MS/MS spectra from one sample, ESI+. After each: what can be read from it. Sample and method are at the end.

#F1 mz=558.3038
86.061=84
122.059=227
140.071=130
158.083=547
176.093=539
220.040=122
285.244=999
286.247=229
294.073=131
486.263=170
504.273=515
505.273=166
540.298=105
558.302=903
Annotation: Tentative formulas, best first: C29H45NNaO8+ (89% of fragment height). Neutral losses: 3 H2O to 504.273. Low-mass fragments fit 86.061 C4H8NO+. tR 6.6 min.

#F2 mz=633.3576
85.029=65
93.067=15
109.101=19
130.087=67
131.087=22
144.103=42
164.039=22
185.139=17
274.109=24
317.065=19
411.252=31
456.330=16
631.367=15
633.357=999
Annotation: Tentative formulas, best first: C34H53N2O7S+ (83% of fragment height). Low-mass fragments fit 131.087 C10H11+, 85.029 C4H5O2+. tR 6.7 min.

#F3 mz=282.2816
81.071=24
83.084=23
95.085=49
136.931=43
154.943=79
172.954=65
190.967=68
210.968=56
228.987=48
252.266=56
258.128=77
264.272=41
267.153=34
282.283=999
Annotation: The ion is C18H36NO+. A better scan would help confirm this. tR 7.0 min.

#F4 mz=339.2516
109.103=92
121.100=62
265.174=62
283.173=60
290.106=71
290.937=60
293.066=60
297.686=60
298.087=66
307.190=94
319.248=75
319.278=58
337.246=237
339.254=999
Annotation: The ion is C18H36NaO4+. This ion alone may not settle the call. tR 6.6 min.

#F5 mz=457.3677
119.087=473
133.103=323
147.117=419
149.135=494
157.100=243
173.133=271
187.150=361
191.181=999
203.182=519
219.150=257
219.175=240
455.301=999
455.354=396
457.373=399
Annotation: The ion is C30H49O3+. tR 6.5 min.

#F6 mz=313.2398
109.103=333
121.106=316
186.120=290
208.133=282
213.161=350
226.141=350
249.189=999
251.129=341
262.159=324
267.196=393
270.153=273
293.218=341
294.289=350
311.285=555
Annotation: Neutral losses: C2H6O to 267.196. tR 6.4 min.

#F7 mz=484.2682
88.038=131
90.055=120 C3H8NO2+
98.983=67
106.050=124 C3H8NO3+
141.057=57
155.010=86 C3H8O5P+
299.260=999 C18H35O3+
300.264=172
313.279=140
379.226=247 C18H36O6P+
466.262=177 C21H41NO8P+ (H2O lost)
481.344=126
482.339=162
484.271=312 C21H43NO9P+ (precursor)
Annotation: Probably LPS 15:0, C21H42NO9P, as [M+H]+. tR 6.9 min.

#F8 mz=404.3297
135.090=35
331.315=214 C22H39N2+ (C2H3NO2 lost)
332.318=45
333.316=28 C23H41O+ (CHN3O lost)
337.198=24
351.273=23
353.244=30
358.324=146 C23H40N3+ (CH2O2 lost)
359.177=29
360.340=106 C23H42N3+ (CO2 lost)
371.260=28
389.259=32
402.327=27
404.329=999 C24H42N3O2+ (precursor)
Annotation: Ion formula probably C24H42N3O2+. A better scan would help confirm this. tR 6.4 min.

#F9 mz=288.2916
109.100=101 C8H13+
123.118=59 C9H15+
124.120=46
133.103=49
149.136=55
240.268=109 C16H34N+ (CH4O2 lost)
244.957=46
255.144=49
257.169=43
258.098=42
270.281=546 C17H36NO+ (H2O lost)
271.287=100
286.190=95
288.292=999 C17H38NO2+ (precursor)
Annotation: Ion formula probably C17H38NO2+. tR 6.8 min.

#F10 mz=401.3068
129.093=110 C7H13O2+
147.119=184
159.117=141 C12H15+
161.132=166 C12H17+
213.164=111 C16H21+
239.182=127 C18H23+
319.244=157 C24H31+ (C2H10O3 lost)
331.313=182
337.255=192 C24H33O+ (C2H8O2 lost)
355.263=236 C24H35O2+ (C2H6O lost)
360.338=101
383.296=999 C26H39O2+ (H2O lost)
384.297=312
401.307=844 C26H41O3+ (precursor)
Annotation: [M+H-2H2O]+ of C26H44O5; a weak lead is CCOC(=O)CCC(C)C1CCC2C3C(O)C(O)C4CC(O)CCC4(C)C3CCC12C or something close to it. Class: Steroids and steroid derivatives. tR 6.5 min.
Structure candidates for C26H44O5 [M+H-2H2O]+, most likely first: CCOC(=O)CCC(C)C1CCC2C3C(O)C(O)C4CC(O)CCC4(C)C3CCC12C (40%); other (60%)

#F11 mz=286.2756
93.071=100 C7H9+
122.104=77
137.138=89
187.151=62
238.248=117
239.257=87
246.131=71
250.253=214 C17H32N+ (2 H2O lost)
256.169=83
261.117=60
262.180=77
268.266=999 C17H34NO+ (H2O lost)
269.273=423
273.074=64
Annotation: Ion C17H36NO2+, likely [M+H]+ of C17H35NO2; structure open. tR 6.5 min.

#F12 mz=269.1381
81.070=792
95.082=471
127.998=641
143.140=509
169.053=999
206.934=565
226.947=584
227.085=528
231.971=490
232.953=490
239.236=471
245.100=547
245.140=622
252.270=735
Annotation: Ion formula probably C14H21O5+. This spectrum alone may not be enough to confirm it. Much of the strong signal is not assigned to this ion. tR 7.0 min.

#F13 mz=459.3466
121.104=74
177.163=142 C13H21+
187.149=110 C14H19+
189.166=89 C14H21+
231.143=77
233.157=167
247.170=159 C16H23O2+
285.244=276 C17H33O3+
299.259=68 C18H35O3+
395.333=104 C28H43O+ (CH2O2 + H2O lost)
423.326=215 C29H43O2+ (2 H2O lost)
441.337=273 C29H45O3+ (H2O lost)
442.340=83
457.295=999
Annotation: Ion C29H47O4+, likely [M+H]+ of C29H46O4; structure open. tR 6.9 min.

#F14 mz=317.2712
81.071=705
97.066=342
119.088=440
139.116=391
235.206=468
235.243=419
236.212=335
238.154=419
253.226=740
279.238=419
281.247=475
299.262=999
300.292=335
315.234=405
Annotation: The ion is C18H37O4+. A better scan would help confirm this. Much of the strong signal is not assigned to this ion. tR 6.6 min.

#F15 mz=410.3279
135.117=92 C10H15+
147.121=88
149.136=100
161.134=61 C12H17+
273.205=65 C15H29O4+
337.261=66
355.258=92
357.281=999 C24H37O2+ (2 H2O + NH3 lost)
358.286=441
373.277=200
375.289=62 C24H39O3+ (H2O + NH3 lost)
408.280=62
408.312=193
410.329=109 C24H44NO4+ (precursor)
Annotation: [M+NH4]+ of C24H40O4; probably ChenoDeoxyCholic acid, CC(CCC(=O)O)C1CCC2C3C(O)CC4CC(O)CCC4(C)C3CCC12C or a near isomer. Class: Steroids and steroid derivatives. tR 6.8 min.
Structure candidates for C24H40O4 [M+NH4]+, most likely first: Deoxycholic acid, CC(CCC(=O)O)C1CCC2C3CCC4CC(O)CCC4(C)C3CC(O)C12C (30%); ChenoDeoxyCholic acid, CC(CCC(=O)O)C1CCC2C3C(O)CC4CC(O)CCC4(C)C3CCC12C (9%); Hyodeoxycholic acid, CC(CCC(=O)O)C1CCC2C3CC(O)C4CC(O)CCC4(C)C3CCC12C (9%); CC(CCC(=O)O)C1CCC2C3CCC4CC(O)CCC4(C)C3C(O)CC12C (5%); other (47%)

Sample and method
Species: Mus musculus
Instrument: maXis
Preparation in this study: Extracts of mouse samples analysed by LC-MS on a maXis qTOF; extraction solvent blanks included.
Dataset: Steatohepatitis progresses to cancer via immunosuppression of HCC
Tags: HCC, NAFLD, NASH
